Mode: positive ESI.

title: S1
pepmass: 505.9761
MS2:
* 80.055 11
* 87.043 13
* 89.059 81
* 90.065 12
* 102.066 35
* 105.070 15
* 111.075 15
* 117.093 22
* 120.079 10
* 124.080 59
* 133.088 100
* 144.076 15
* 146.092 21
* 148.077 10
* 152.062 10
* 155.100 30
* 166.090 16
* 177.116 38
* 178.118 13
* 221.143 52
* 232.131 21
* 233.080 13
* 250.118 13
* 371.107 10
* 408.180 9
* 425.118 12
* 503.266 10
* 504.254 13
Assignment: By mass alone: 144.076 C5H10N3O2+, 105.070 C8H9+, 89.059 C4H9O2+, 87.043 C4H7O2+. Commonly read as 89.059 (polyethylene glycol unit), though other structures fit. tR 3.7 min.

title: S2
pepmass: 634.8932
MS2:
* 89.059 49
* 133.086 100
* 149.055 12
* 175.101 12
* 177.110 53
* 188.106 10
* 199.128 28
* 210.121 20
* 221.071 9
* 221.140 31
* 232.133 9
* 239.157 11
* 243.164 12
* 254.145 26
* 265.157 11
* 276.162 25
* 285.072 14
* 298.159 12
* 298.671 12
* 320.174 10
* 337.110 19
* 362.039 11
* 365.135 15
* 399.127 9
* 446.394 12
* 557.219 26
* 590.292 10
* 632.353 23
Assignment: By mass alone: 133.086 C6H13O3+, 89.059 C4H9O2+. Commonly read as 133.086 (polyethylene glycol unit), 89.059 (polyethylene glycol unit), though other structures fit. tR 3.5 min.

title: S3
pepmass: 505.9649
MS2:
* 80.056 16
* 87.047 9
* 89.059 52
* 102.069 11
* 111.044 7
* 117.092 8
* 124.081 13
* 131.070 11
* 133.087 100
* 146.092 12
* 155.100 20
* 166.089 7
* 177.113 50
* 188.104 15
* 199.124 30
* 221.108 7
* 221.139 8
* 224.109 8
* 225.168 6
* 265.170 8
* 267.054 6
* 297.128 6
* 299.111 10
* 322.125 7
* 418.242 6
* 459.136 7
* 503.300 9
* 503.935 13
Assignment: By mass alone: 111.044 C6H7O2+, 89.059 C4H9O2+. Commonly read as 89.059 (polyethylene glycol unit), though other structures fit. tR 3.7 min.

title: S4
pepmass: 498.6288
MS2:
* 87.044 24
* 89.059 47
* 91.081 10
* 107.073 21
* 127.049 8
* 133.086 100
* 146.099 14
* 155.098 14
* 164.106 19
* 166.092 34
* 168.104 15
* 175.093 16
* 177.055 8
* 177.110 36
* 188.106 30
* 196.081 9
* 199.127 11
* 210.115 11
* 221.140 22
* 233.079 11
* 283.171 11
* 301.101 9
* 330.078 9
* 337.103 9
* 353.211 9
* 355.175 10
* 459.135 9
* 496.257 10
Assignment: By mass alone: 127.049 C5H7N2O2+, 89.059 C4H9O2+, 87.044 C4H7O2+. Commonly read as 89.059 (polyethylene glycol unit), though other structures fit. tR 3.7 min.

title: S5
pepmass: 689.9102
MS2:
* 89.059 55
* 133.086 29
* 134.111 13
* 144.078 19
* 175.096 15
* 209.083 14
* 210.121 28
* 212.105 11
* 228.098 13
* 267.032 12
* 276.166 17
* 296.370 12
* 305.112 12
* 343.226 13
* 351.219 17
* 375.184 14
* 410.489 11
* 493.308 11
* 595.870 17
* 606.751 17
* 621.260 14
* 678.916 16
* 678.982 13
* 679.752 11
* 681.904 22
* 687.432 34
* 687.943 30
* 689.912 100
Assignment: By mass alone: 133.086 C6H13O3+, 89.059 C4H9O2+. Commonly read as 133.086 (polyethylene glycol unit), 89.059 (polyethylene glycol unit), though other structures fit. tR 3.6 min.

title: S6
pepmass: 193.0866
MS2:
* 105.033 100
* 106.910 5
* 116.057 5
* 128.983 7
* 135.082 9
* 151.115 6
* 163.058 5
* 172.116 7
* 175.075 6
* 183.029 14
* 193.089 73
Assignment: Tentative formulas, best first: C11H13O3+ (37% of fragment height). Assuming C11H13O3+: peaks explained: 175.075 C11H11O2+, 105.033 C7H5O+. tR 3.6 min.

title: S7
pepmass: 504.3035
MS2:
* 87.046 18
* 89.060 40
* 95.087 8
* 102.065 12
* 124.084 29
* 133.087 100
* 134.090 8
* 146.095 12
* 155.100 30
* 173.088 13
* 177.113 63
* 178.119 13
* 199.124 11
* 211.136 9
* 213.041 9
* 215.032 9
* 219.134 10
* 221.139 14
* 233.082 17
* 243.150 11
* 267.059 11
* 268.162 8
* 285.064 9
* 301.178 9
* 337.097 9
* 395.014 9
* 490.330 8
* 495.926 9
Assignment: By mass alone: 146.095 C10H12N+, 102.065 C3H8N3O+, 89.060 C4H9O2+. Commonly read as 89.060 (polyethylene glycol unit), though other structures fit. tR 3.7 min.

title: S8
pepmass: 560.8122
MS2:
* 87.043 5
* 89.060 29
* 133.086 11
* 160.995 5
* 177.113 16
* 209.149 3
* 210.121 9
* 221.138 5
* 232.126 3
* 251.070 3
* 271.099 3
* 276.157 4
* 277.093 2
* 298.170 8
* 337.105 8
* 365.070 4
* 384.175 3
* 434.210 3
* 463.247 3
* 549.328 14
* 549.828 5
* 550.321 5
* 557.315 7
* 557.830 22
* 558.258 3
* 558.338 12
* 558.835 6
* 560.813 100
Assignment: By mass alone: 89.060 C4H9O2+, 87.043 C4H7O2+. Commonly read as 89.060 (polyethylene glycol unit), though other structures fit. tR 3.4 min.

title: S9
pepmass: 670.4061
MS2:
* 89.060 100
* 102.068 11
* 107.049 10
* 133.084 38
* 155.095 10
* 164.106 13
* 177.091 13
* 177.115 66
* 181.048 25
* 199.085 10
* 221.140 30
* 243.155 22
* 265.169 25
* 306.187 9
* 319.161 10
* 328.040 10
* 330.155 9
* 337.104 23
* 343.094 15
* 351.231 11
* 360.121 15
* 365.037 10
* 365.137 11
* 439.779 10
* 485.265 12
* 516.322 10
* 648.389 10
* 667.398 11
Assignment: By mass alone: 107.049 C7H7O+, 89.060 C4H9O2+. Commonly read as 89.060 (polyethylene glycol unit), though other structures fit. tR 3.6 min.

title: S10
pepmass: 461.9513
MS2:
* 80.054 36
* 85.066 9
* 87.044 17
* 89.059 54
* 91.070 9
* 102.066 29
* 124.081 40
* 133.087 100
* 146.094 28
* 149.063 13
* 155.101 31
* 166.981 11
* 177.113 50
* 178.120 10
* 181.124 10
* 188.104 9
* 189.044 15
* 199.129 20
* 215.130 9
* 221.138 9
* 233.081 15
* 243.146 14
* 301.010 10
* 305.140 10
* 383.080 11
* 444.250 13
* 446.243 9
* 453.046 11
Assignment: By mass alone: 89.059 C4H9O2+, 87.044 C4H7O2+. Commonly read as 89.059 (polyethylene glycol unit), though other structures fit. tR 3.6 min.

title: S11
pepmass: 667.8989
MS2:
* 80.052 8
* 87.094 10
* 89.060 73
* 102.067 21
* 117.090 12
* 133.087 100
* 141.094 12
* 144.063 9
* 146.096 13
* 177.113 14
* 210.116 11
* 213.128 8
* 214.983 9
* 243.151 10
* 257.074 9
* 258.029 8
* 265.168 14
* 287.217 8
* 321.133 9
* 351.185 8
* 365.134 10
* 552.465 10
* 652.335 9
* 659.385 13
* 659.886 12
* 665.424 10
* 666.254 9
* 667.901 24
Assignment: By mass alone: 146.096 C10H12N+, 89.060 C4H9O2+. Commonly read as 89.060 (polyethylene glycol unit), though other structures fit. tR 3.6 min.

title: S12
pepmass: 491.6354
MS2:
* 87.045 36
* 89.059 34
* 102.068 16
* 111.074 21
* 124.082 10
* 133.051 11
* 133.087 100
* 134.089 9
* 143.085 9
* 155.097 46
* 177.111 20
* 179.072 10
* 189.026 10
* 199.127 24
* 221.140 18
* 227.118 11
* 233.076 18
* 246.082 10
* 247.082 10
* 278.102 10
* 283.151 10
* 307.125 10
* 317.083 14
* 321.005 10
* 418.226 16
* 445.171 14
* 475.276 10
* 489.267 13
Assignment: By mass alone: 143.085 C11H11+, 89.059 C4H9O2+. Commonly read as 89.059 (polyethylene glycol unit), though other structures fit. tR 3.7 min.

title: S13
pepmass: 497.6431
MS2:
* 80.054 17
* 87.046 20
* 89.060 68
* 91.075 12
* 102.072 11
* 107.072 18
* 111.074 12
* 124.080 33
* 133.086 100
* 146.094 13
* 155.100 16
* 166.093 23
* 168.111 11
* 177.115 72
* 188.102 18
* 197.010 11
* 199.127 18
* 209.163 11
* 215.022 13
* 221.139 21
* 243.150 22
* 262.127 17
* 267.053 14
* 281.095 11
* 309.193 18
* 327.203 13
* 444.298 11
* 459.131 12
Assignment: By mass alone: 133.086 C6H13O3+, 91.075 C4H11O2+, 89.060 C4H9O2+. Commonly read as 133.086 (polyethylene glycol unit), 89.060 (polyethylene glycol unit), though other structures fit. tR 3.7 min.

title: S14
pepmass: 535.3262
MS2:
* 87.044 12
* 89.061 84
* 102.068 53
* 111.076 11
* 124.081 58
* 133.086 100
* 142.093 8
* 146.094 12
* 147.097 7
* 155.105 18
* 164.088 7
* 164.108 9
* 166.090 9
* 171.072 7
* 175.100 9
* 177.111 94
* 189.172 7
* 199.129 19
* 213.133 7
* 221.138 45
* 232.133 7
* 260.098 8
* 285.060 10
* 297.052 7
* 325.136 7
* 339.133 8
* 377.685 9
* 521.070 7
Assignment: By mass alone: 133.086 C6H13O3+, 87.044 C4H7O2+. Commonly read as 133.086 (polyethylene glycol unit), though other structures fit. tR 3.7 min.

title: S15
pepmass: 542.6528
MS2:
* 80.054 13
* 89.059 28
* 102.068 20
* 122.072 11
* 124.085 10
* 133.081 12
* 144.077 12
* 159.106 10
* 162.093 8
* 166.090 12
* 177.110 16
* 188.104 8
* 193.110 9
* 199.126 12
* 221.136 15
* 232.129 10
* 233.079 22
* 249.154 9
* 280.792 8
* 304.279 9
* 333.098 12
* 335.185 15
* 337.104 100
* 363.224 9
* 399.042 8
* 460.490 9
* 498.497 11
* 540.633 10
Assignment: By mass alone: 89.059 C4H9O2+. Commonly read as 89.059 (polyethylene glycol unit), though other structures fit. tR 3.7 min.

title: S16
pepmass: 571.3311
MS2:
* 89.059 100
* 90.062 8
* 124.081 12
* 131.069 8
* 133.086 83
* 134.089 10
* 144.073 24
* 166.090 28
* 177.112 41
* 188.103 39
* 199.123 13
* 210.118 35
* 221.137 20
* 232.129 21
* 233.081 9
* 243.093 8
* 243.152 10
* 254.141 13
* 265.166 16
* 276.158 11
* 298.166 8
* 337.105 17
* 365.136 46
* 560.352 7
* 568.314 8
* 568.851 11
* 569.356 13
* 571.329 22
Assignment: By mass alone: 133.086 C6H13O3+, 89.059 C4H9O2+. Commonly read as 133.086 (polyethylene glycol unit), 89.059 (polyethylene glycol unit), though other structures fit. tR 3.4 min.

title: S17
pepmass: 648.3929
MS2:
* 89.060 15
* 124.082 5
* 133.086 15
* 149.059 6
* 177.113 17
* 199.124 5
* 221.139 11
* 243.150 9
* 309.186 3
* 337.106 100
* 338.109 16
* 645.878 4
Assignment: By mass alone: 133.086 C6H13O3+, 89.060 C4H9O2+. tR 3.5 min.

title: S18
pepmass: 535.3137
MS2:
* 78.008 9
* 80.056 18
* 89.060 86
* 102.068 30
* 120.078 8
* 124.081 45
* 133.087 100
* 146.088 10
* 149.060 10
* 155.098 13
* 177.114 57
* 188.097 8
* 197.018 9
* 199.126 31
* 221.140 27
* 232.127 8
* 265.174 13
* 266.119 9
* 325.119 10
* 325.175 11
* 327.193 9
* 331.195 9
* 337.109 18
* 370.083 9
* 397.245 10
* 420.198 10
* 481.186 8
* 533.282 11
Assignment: By mass alone: 133.087 C6H13O3+, 89.060 C4H9O2+. Commonly read as 133.087 (polyethylene glycol unit), 89.060 (polyethylene glycol unit), though other structures fit. tR 3.7 min.

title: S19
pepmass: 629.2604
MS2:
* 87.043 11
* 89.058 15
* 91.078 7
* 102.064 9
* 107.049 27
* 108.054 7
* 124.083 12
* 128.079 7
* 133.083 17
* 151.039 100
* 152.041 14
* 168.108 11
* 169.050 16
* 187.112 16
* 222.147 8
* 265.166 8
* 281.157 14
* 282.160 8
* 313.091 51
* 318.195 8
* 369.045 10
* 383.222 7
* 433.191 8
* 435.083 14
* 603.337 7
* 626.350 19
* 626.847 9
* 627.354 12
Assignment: By mass alone: 87.043 C4H7O2+. tR 3.5 min.

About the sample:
Organism: Homo sapiens
Acquired on: maXis
Preparation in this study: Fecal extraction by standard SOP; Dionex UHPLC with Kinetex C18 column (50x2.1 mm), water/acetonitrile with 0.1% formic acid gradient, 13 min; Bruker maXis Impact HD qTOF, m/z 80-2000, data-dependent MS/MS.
Material: feces
Title: Danone fermentation study
Accession: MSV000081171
